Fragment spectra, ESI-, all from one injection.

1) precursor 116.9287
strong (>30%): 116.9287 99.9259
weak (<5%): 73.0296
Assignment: Likely inorganic or metal-containing ion. Observed at 11.5 min. Collision energy 77.

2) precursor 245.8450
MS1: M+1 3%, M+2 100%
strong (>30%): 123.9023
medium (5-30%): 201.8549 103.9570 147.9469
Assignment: Likely inorganic or metal-containing ion. Observed at 11.5 min. Collision energy 77.

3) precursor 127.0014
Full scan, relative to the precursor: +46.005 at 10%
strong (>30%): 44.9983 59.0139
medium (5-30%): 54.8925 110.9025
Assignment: Probably not a sample metabolite as such: salt cluster ion, C3H4O4Na-. Observed at 11.5 min. Collision energy 77.

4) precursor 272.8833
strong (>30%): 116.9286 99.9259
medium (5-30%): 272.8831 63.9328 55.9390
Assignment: Likely inorganic or metal-containing ion. Observed at 11.5 min. Collision energy 77.

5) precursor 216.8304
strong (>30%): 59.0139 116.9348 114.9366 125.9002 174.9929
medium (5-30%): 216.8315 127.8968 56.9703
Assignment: Likely inorganic or metal-containing ion. The spectrum may be mixed. Observed at 11.5 min. Collision energy 77.

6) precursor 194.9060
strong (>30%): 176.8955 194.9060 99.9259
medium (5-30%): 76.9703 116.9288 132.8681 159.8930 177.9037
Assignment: Likely inorganic or metal-containing ion. Observed at 11.6 min. Collision energy 77.

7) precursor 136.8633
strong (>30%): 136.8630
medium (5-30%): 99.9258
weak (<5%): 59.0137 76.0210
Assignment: Likely inorganic or metal-containing ion. This scan alone may not settle the call. Observed at 11.6 min. Collision energy 77.

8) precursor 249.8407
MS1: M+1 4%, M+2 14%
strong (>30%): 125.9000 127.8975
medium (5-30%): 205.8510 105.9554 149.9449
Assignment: Likely inorganic or metal-containing ion. Observed at 11.6 min. Collision energy 77.

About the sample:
Acquired on: Thermo Orbitrap Exploris 240
This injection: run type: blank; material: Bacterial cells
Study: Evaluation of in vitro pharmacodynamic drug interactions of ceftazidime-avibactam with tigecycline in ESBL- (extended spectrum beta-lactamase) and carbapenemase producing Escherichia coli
